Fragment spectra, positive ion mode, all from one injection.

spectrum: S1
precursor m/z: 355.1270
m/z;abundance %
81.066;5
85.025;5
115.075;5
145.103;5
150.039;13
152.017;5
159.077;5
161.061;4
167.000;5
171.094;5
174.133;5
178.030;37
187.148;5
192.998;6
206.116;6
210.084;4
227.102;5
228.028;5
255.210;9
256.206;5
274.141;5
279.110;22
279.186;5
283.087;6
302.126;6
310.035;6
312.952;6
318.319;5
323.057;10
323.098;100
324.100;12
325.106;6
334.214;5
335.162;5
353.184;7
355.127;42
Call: Ion formula probably C17H20N2NaO5+. This scan alone may not settle the call. Retention time: 4.1 min.

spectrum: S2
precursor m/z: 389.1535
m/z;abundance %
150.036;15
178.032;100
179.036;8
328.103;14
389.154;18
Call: [M+H]+ of C20H24N2O4S; best candidate, uncertain: COc1ccc(C2Sc3ccccc3N(CC[N+](C)(C)[O-])C(=O)C2O)cc1. Likely class: Benzothiazepines. Retention time: 4.1 min.
Fragment ions: 178.032 C9H8NOS+; 389.154 C20H25N2O4S+ (precursor)
Ranked candidates for C20H24N2O4S [M+H]+: COc1ccc(C2Sc3ccccc3N(CC[N+](C)(C)[O-])C(=O)C2O)cc1 0.51; something else 0.49

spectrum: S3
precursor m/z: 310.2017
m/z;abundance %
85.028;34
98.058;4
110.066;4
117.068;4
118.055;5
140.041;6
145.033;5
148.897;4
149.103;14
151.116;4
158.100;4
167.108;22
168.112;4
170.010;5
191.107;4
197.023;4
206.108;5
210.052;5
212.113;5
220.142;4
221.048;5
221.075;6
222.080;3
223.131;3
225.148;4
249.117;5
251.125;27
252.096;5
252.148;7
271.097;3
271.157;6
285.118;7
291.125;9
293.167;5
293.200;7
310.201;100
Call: Ion formula probably C17H28NO4+. Retention time: 4.1 min.

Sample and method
Sample origin: Homo sapiens
Instrument: maXis 4G
Preparation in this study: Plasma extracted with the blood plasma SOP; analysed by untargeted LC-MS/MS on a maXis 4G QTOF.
Material: blood plasma
Clinical group: healthy
Study: Nobel twin study blood plasma
Repository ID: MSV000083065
